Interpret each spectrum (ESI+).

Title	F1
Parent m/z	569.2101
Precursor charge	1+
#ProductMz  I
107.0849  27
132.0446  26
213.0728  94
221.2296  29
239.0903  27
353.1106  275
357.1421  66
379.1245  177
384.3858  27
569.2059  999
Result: Ranked ion formulas (unconfirmed): C27H34N2NaO10+ 0.34. Elutes at 7.6 min.

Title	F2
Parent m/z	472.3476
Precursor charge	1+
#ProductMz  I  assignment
85.1017  347  C6H13+
87.0448  49  C4H7O2+
89.0602  999  C4H9O2+
117.0914  59  C6H13O2+
129.1275  47  C8H17O+
133.0860  469  C6H13O3+
173.1535  119  C10H21O2+
177.1119  132  C8H17O4+
217.1805  48  C12H25O3+
455.3210  114  C22H47O9+
Result: Tentatively CCCCCCOCCOCCOCCOCCOCCOCCOCCOCCO (C22H46O9, [M+NH4]+). Class: Organooxygen compounds. Estimated probability 0.59. Elutes at 8.0 min.
Candidates for C22H46O9 [M+NH4]+, with the chance of each: CCCCCCOCCOCCOCCOCCOCCOCCOCCOCCO: 59%; CCC(C)CCOCCOCCOCCOCCOCCOCCOCCOCCO: 8%; not listed: 33%

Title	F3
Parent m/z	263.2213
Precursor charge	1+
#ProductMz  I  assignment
89.0602  999
107.0707  37
133.0859  183
151.0964  221  C6H15O4+
Result: [M+H]+ of C14H30O4, probably 2-[2-(2-octoxyethoxy)ethoxy]ethanol, CCCCCCCCOCCOCCOCCO. Class: Organooxygen compounds. Estimated probability 0.77. Elutes at 9.4 min.
Candidates for C14H30O4 [M+H]+, with the chance of each: 2-[2-(2-octoxyethoxy)ethoxy]ethanol, CCCCCCCCOCCOCCOCCO: 77%; 2-[2-[2-(2-ethylhexoxy)ethoxy]ethoxy]ethanol, CCCCC(CC)COCCOCCOCCO: 3%; not listed: 20%

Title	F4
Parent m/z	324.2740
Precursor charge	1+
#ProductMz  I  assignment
89.0602  999  C4H9O2+
107.0706  52  C4H11O3+
113.1327  21
133.0859  372  C6H13O3+
151.0965  53  C6H15O4+
177.1121  85  C8H17O4+
195.1226  277  C8H19O5+
201.1849  57
307.2475  407  C16H35O5+
Result: [M+NH4]+ of C16H34O5, probably CCCCCCCCOCCOCCOCCOCCO. Estimated probability 0.72. Elutes at 9.5 min.
Candidates for C16H34O5 [M+NH4]+, with the chance of each: CCCCCCCCOCCOCCOCCOCCO: 72%; not listed: 28%

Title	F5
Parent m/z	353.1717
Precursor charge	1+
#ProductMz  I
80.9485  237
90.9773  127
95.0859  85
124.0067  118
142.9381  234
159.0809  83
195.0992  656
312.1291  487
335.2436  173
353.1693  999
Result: Fragments with one fitting formula: 95.0859 C7H11+. Elutes at 9.7 min.

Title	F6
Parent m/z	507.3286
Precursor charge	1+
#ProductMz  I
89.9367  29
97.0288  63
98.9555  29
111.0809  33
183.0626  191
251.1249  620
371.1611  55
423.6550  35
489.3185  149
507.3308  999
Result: Precursor loses H2O to 489.3185. Ranked ion formulas (unconfirmed): C27H48NaO7+ 0.83. The first would be C27H48O7 as [M+Na]+. If C27H48NaO7+: fragment formulas: 489.3185 C27H46NaO6+, 251.1249 C12H20NaO4+, 183.0626 C7H12NaO4+, 111.0809 C7H11O+, 97.0288 C5H5O2+. Elutes at 10.3 min.

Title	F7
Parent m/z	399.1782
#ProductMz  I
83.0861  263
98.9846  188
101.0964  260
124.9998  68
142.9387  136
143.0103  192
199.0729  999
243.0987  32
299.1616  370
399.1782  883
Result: Fragments with one fitting formula: 101.0964 C6H13O+, 83.0861 C6H11+. Ranked ion formulas (unconfirmed): C16H32O9P+ 0.33. Elutes at 10.4 min.

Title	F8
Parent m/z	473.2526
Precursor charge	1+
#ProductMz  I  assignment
95.0861  35
227.0699  118  C14H11O3+
269.0806  842  C16H13O4+
283.1335  106  C18H19O3+
311.0928  148
325.1433  999  C20H21O4+
325.1821  49
367.1545  245
385.1640  56  C22H25O6+
399.1799  112  C23H27O6+
Result: Best ion formula, uncertain: C27H37O7+. Estimated probability 0.81. Elutes at 10.7 min.
Candidates for C27H36O7 [M+H]+, with the chance of each: CCCCCC(=O)OC1=CC(C)C2CC3OC(=O)CC4C(C)=C(OC)C(=O)C(C2(C)C1=O)C34C: 14%; COC1=C(C)C2CC(=O)OC3CC4C(C)C=C(OC(=O)CC(C)(C)C)C(=O)C4(C)C(C1=O)C32C: 7%; CCC(C)C1OC1(C)C1(O)C(C=CC=CC=CC(=O)O)C2CC=C(C(=O)OC)CC2C2OC21C: 6%; not listed: 73%

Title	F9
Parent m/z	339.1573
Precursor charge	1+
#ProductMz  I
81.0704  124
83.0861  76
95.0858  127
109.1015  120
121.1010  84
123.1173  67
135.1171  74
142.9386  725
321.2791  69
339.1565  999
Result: Fragments with one fitting formula: 135.1171 C10H15+, 123.1173 C9H15+, 121.1010 C9H13+, 109.1015 C8H13+, 95.0858 C7H11+, 83.0861 C6H11+, 81.0704 C6H9+. Elutes at 10.7 min.

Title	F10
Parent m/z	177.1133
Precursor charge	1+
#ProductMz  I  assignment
95.0612  296  C5H7N2+
109.0770  157  C6H9N2+
122.0715  373  C6H8N3+
134.0714  218  C7H8N3+
135.0668  112  C6H7N4+
135.0764  239
136.0857  577
137.0949  127  C7H11N3+•
150.1029  108  C8H12N3+
177.1135  999  C9H13N4+ precursor
Result: Ion formula C9H13N4+; adduct and structure open. Estimated probability 1.00. Elutes at 12.6 min.

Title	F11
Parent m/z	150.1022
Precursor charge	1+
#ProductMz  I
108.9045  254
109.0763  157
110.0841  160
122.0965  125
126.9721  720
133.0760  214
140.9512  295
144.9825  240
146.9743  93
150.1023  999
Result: Best ion formula, uncertain: C8H12N3+. Another ion of the same compound would help confirm this. Elutes at 13.1 min.

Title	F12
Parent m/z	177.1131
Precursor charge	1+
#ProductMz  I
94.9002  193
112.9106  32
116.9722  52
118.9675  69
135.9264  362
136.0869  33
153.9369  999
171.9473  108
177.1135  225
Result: Ion formula C9H13N4+; adduct and structure open. A better scan would help confirm this. Much of the strong signal is not assigned to this ion. Elutes at 13.1 min.

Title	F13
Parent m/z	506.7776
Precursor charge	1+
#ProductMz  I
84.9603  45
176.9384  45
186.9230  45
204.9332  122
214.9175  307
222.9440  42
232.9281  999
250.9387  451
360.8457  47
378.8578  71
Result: Likely inorganic or metal-containing ion. Estimated probability 0.80. Elutes at 13.2 min.

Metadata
Source given for the study: environmental samples
MS platform: Q Exactive
Preparation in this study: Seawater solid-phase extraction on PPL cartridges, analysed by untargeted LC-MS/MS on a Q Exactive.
Material: coastal sea water DOM
Extract: PPL solid-phase extraction
Data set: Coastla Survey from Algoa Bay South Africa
